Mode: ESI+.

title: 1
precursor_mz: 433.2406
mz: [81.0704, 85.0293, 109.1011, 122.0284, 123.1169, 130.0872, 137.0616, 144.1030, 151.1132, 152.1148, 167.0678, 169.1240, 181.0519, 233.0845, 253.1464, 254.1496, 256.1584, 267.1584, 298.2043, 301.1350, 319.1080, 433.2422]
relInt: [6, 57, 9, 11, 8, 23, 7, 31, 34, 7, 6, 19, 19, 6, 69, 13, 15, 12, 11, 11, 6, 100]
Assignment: Ion formula probably C20H37N2O6S+. This scan alone may not settle the call. Estimated probability 0.72. RT 200 s.
Peak assignments: 433.2422 precursor; 298.2043 C16H28NO4+; 256.1584 C13H22NO4+; 169.1240 C10H17O2+; 167.0678 C4H11N2O5+; 151.1132 C10H15O+; 144.1030 C7H14NO2+; 137.0616 C8H9O2+; 130.0872 C6H12NO2+; 123.1169 C9H15+; 122.0284 C3H8NO2S+; 109.1011 C8H13+; 85.0293 C4H5O2+; 81.0704 C6H9+

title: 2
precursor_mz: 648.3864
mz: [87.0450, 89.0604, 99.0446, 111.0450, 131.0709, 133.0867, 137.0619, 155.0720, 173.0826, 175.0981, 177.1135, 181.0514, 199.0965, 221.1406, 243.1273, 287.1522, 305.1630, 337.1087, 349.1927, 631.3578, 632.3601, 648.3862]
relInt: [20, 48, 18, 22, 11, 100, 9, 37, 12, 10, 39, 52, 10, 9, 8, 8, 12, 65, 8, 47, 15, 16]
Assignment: C28H58NO15+; most likely C28H54O15 as [M+NH4]+. No structure assigned. Estimated probability 0.73. RT 201 s.
Structure candidates for C28H54O15 [M+NH4]+, most likely first: O=C(O)CCCCC(=O)OCCOCCOCCOCCOCCOCCOCCOCCOCCOCCOCCO, p=4%; OCCOCCOCCOCCOCCOCCOC1COC2C(OCCOCCOCCOCCOCCO)COC12 (in silico), p=3%; O=C(CCCCC(=O)OCCOCCOCCOCCOCCOCCO)OCCOCCOCCOCCOCCO (in silico), p=3%; not listed, p=90%
Peak assignments: 648.3862 precursor; 631.3578 C28H55O15+ loss of NH3; 337.1087 C20H17O5+; 305.1630 C14H25O7+; 287.1522 C14H23O6+; 221.1406 C10H21O5+; 199.0965 C10H15O4+; 181.0514 C9H9O4+; 177.1135 C8H17O4+; 175.0981 C8H15O4+; 173.0826 C8H13O4+; 155.0720 C8H11O3+; 137.0619 C8H9O2+; 133.0867 C6H13O3+; 131.0709 C6H11O3+; 111.0450 C6H7O2+; 99.0446 C5H7O2+; 89.0604 C4H9O2+; 87.0450 C4H7O2+

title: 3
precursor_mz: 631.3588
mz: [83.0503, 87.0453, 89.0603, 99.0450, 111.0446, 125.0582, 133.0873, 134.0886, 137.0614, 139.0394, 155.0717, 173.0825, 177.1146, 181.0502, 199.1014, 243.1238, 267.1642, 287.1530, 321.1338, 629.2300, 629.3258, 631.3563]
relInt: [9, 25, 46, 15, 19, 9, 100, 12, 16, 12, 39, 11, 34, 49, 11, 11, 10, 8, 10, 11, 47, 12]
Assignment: Ion formula probably C28H55O15+. Estimated probability 0.74. RT 201 s.
Peak assignments: 631.3563 precursor; 321.1338 C17H21O6+; 287.1530 C14H23O6+; 243.1238 C12H19O5+; 181.0502 C9H9O4+; 177.1146 C8H17O4+; 173.0825 C8H13O4+; 155.0717 C8H11O3+; 139.0394 C7H7O3+; 137.0614 C8H9O2+; 133.0873 C6H13O3+; 111.0446 C6H7O2+; 99.0450 C5H7O2+; 89.0603 C4H9O2+; 87.0453 C4H7O2+; 83.0503 C5H7O+

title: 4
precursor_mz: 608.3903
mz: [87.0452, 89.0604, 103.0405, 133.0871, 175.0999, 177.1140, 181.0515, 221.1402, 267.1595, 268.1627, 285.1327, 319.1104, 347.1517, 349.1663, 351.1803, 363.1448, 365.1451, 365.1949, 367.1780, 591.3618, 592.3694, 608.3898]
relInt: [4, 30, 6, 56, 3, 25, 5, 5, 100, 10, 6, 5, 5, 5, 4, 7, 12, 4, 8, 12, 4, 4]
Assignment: [M+NH4]+ of C26H54O14; best candidate, uncertain: HO-PEG13-OH, OCCOCCOCCOCCOCCOCCOCCOCCOCCOCCOCCOCCOCCO. Estimated probability 0.66. RT 204 s.
Structure candidates for C26H54O14 [M+NH4]+, most likely first: HO-PEG13-OH, OCCOCCOCCOCCOCCOCCOCCOCCOCCOCCOCCOCCOCCO, p=66%; not listed, p=34%
Peak assignments: 608.3898 precursor; 591.3618 C26H55O14+ loss of NH3; 285.1327 C14H21O6+; 267.1595 C15H23O4+; 221.1402 C10H21O5+; 181.0515 C9H9O4+; 177.1140 C8H17O4+; 133.0871 C6H13O3+; 103.0405 C4H7O3+; 89.0604 C4H9O2+

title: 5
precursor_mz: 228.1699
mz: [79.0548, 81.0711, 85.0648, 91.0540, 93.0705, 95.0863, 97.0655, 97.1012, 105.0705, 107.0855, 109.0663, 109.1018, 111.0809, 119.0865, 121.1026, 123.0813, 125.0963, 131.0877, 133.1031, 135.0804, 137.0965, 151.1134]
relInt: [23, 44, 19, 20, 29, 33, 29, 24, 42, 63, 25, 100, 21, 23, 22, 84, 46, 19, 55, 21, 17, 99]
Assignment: C13H23O3+; most likely C13H22O3 as [M+H]+. No structure assigned. The selected precursor is its M+1 isotope peak. Estimated probability 0.73. RT 205 s.

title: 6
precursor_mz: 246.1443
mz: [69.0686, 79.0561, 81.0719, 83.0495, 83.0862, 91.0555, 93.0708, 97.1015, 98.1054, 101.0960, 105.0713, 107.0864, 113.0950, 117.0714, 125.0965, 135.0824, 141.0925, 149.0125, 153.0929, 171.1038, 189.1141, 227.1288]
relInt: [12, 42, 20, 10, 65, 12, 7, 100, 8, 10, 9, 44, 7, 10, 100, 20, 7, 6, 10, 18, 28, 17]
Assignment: Low-mass fragments fit 97.1015 C7H13+, 83.0862 C6H11+, 81.0719 C6H9+, 79.0561 C6H7+, 69.0686 C5H9+. No formula scored well. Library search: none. RT 206 s.

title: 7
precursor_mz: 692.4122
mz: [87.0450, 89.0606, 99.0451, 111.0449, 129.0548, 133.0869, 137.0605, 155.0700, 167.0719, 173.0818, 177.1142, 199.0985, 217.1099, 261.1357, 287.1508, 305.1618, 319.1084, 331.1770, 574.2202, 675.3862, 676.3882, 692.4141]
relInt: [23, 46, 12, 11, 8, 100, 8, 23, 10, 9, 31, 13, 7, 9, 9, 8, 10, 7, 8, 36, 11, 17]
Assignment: C30H62NO16+; most likely C30H58O16 as [M+NH4]+. No structure assigned. This scan alone may not settle the call. Estimated probability 0.85. RT 207 s.
Peak assignments: 692.4141 precursor; 675.3862 C30H59O16+ loss of NH3; 331.1770 C16H27O7+; 305.1618 C14H25O7+; 287.1508 C14H23O6+; 261.1357 C12H21O6+; 217.1099 C10H17O5+; 199.0985 C10H15O4+; 177.1142 C8H17O4+; 173.0818 C8H13O4+; 167.0719 C9H11O3+; 155.0700 C8H11O3+; 137.0605 C8H9O2+; 133.0869 C6H13O3+; 129.0548 C6H9O3+; 111.0449 C6H7O2+; 99.0451 C5H7O2+; 89.0606 C4H9O2+; 87.0450 C4H7O2+

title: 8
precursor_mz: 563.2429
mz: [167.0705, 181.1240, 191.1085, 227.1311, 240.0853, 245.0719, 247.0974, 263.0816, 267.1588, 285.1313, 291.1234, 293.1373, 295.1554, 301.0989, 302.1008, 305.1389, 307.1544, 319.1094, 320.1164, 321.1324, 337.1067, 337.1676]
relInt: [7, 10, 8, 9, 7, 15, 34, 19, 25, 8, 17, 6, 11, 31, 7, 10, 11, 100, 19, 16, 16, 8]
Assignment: Ranked ion formulas (unconfirmed): C29H40O9P+ 0.12. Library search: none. RT 207 s.

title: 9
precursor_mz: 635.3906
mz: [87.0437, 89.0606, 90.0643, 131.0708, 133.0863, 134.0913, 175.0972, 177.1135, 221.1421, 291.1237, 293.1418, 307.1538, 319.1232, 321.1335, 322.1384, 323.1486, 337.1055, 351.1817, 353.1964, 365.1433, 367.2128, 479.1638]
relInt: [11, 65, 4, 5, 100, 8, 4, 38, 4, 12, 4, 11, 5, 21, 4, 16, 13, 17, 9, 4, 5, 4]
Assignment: [M+H]+ of C28H58O15, probably HO-PEG14-OH, OCCOCCOCCOCCOCCOCCOCCOCCOCCOCCOCCOCCOCCOCCO. Estimated probability 0.78. RT 208 s.
Structure candidates for C28H58O15 [M+H]+, most likely first: HO-PEG14-OH, OCCOCCOCCOCCOCCOCCOCCOCCOCCOCCOCCOCCOCCOCCO, p=78%; not listed, p=22%
Peak assignments: 323.1486 C17H23O6+; 321.1335 C17H21O6+; 319.1232 C10H23O11+; 307.1538 C17H23O5+; 293.1418 C16H21O5+; 291.1237 C16H19O5+; 177.1135 C8H17O4+ (*CCOCCOCCOCCO); 175.0972 C8H15O4+; 133.0863 C6H13O3+ (*CCOCCOCCO); 131.0708 C6H11O3+; 89.0606 C4H9O2+ (*CCOCCO); 87.0437 C4H7O2+

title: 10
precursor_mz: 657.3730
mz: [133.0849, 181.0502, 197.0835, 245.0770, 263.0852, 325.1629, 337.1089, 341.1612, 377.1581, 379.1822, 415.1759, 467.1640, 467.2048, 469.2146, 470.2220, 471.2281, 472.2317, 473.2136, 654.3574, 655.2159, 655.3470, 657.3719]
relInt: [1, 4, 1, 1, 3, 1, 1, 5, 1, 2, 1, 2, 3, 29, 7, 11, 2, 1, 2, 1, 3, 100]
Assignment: Ion formula probably C28H58NaO15+. Another ion of the same compound would help confirm this. RT 210 s.

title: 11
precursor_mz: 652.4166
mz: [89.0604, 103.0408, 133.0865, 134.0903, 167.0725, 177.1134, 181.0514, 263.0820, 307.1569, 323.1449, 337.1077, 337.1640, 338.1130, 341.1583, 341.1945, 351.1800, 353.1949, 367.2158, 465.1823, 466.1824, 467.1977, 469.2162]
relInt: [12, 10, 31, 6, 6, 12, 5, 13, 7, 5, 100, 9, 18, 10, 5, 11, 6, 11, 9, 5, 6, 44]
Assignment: Ion formula probably C28H62NO15+. This scan alone may not settle the call. RT 210 s.

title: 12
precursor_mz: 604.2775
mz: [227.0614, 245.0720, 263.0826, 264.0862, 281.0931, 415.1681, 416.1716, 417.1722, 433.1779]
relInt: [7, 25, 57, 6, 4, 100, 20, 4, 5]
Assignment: C30H39N5NaO7+; most likely C30H39N5O7 as [M+Na]+. No structure assigned. Another ion of the same compound would help confirm this. Estimated probability 0.74. RT 212 s.

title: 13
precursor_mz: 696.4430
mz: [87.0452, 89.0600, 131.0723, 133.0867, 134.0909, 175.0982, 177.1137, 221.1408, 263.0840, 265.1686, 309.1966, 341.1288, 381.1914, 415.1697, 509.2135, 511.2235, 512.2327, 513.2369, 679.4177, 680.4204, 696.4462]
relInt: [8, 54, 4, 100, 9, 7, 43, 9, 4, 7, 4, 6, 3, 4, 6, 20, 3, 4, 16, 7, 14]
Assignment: [M+NH4]+ of C30H62O16; probably HO-PEG15-OH, OCCOCCOCCOCCOCCOCCOCCOCCOCCOCCOCCOCCOCCOCCOCCO or a near isomer. Likely class: Organooxygen compounds. Estimated probability 0.79. RT 212 s.
Structure candidates for C30H62O16 [M+NH4]+, most likely first: HO-PEG15-OH, OCCOCCOCCOCCOCCOCCOCCOCCOCCOCCOCCOCCOCCOCCOCCO, p=43%; not listed, p=57%
Peak assignments: 696.4462 precursor; 679.4177 C30H63O16+ loss of NH3; 511.2235 C18H39O16+; 263.0840 C21H11+; 221.1408 C10H21O5+; 177.1137 C8H17O4+; 175.0982 C8H15O4+; 133.0867 C6H13O3+; 89.0600 C4H9O2+; 87.0452 C4H7O2+

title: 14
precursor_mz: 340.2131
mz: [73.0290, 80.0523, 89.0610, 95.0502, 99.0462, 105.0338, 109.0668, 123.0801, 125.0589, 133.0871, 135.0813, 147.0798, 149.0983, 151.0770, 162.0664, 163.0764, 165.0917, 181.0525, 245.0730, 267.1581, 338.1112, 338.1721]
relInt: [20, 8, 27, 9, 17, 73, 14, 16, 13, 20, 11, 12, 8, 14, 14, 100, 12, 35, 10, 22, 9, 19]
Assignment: Ion formula probably C18H30NO5+. Estimated probability 0.52. RT 213 s.
Peak assignments: 267.1581 C15H23O4+ loss of C3H7NO; 165.0917 C10H13O2+; 163.0764 C10H11O2+; 151.0770 C9H11O2+; 149.0983 C10H13O+; 147.0798 C10H11O+; 135.0813 C9H11O+; 125.0589 C7H9O2+; 123.0801 C8H11O+; 109.0668 C7H9O+; 105.0338 C7H5O+; 99.0462 C5H7O2+; 95.0502 C6H7O+; 73.0290 C3H5O2+

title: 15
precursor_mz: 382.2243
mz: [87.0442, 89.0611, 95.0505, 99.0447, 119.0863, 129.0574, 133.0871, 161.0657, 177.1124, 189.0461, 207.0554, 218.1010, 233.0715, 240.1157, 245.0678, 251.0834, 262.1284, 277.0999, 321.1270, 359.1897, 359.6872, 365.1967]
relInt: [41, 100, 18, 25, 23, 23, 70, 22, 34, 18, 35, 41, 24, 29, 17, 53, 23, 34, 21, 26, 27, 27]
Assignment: Neutral losses: NH3 to 365.1967. Low-mass fragments fit 89.0611 C4H9O2+, 87.0442 C4H7O2+. Often a marker: 89.0611 (polyethylene glycol unit); isomers are possible. No formula scored well. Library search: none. RT 214 s.

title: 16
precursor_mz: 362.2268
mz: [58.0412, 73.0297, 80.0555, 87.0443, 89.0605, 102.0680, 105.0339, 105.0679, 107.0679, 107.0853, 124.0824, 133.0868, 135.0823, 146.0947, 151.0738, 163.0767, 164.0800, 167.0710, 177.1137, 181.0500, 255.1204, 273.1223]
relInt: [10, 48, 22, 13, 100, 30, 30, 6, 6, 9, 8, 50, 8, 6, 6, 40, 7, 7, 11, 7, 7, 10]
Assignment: Low-mass fragments fit 89.0605 C4H9O2+, 87.0443 C4H7O2+, 73.0297 C3H5O2+. Often a marker: 89.0605 (polyethylene glycol unit); isomers are possible. No formula scored well. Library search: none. RT 216 s.

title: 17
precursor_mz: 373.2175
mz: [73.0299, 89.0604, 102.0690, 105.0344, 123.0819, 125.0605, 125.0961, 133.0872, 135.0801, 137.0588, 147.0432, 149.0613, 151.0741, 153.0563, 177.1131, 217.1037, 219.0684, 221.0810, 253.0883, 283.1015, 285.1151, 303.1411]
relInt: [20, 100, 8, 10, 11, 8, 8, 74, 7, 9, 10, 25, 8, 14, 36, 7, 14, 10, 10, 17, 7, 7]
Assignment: Low-mass fragments fit 89.0604 C4H9O2+, 73.0299 C3H5O2+. Often a marker: 89.0604 (polyethylene glycol unit); isomers are possible. Ranked ion formulas (unconfirmed): C18H33N2O4S+ 0.21. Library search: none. RT 216 s.

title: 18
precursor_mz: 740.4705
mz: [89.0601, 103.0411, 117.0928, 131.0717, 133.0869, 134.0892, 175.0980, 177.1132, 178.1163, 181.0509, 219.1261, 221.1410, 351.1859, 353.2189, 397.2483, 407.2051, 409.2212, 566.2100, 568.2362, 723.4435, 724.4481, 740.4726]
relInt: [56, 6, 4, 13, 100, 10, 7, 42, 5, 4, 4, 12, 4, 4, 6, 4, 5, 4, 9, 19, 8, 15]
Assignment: [M+NH4]+ of C32H66O17; best candidate, uncertain: HO-PEG16-OH, OCCOCCOCCOCCOCCOCCOCCOCCOCCOCCOCCOCCOCCOCCOCCOCCO. Likely class: Organooxygen compounds. Estimated probability 0.66. RT 217 s.
Structure candidates for C32H66O17 [M+NH4]+, most likely first: HO-PEG16-OH, OCCOCCOCCOCCOCCOCCOCCOCCOCCOCCOCCOCCOCCOCCOCCOCCO, p=66%; not listed, p=34%
Peak assignments: 740.4726 precursor; 723.4435 C32H67O17+ loss of NH3; 221.1410 C10H21O5+; 181.0509 C9H9O4+; 177.1132 C8H17O4+; 175.0980 C8H15O4+; 133.0869 C6H13O3+; 131.0717 C6H11O3+; 103.0411 C4H7O3+; 89.0601 C4H9O2+

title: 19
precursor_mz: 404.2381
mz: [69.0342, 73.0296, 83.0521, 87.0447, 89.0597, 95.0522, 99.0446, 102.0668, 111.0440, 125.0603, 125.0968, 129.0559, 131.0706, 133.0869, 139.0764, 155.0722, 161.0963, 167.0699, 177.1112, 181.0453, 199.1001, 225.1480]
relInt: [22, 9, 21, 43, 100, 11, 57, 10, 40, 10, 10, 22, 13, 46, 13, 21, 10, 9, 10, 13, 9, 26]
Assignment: Low-mass fragments fit 89.0597 C4H9O2+, 87.0447 C4H7O2+, 73.0296 C3H5O2+. Often a marker: 89.0597 (polyethylene glycol unit); isomers are possible. No formula scored well. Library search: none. RT 217 s.

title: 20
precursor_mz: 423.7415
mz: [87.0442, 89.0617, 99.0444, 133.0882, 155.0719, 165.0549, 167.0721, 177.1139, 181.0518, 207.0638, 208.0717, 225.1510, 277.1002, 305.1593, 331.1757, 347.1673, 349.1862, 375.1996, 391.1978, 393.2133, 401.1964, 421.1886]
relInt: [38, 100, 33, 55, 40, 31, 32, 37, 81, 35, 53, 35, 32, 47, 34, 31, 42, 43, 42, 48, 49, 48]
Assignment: Low-mass fragments fit 89.0617 C4H9O2+, 87.0442 C4H7O2+. Often a marker: 89.0617 (polyethylene glycol unit); isomers are possible. No formula scored well. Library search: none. RT 217 s.

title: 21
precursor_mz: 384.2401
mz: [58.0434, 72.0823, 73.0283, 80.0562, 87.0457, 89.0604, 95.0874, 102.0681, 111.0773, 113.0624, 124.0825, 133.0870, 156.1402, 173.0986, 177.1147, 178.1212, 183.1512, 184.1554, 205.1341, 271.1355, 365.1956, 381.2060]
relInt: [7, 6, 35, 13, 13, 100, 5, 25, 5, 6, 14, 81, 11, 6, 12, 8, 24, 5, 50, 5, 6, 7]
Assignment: Low-mass fragments fit 89.0604 C4H9O2+, 87.0457 C4H7O2+, 73.0283 C3H5O2+, 72.0823 C4H10N+. Often a marker: 89.0604 (polyethylene glycol unit); isomers are possible. No formula scored well. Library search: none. RT 219 s.

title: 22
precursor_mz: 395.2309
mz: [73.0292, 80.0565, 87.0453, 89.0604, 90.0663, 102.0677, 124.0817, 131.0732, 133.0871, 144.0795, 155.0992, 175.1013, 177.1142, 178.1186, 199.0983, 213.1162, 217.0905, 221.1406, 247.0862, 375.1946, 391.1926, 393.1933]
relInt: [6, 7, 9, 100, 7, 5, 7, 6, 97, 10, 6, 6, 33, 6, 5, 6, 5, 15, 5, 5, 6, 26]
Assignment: Reads as magnesium adduct ion (MgC18H33N3O5+). Estimated probability 0.52. RT 219 s.

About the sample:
Organism: Homo sapiens
MS platform: maXis
Preparation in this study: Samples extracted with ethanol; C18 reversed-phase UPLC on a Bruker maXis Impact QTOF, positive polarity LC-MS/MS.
Method: C18 RP-UPLC maXis Impact positive mode
Clinical group: healthy late preterm infant
Material: feces
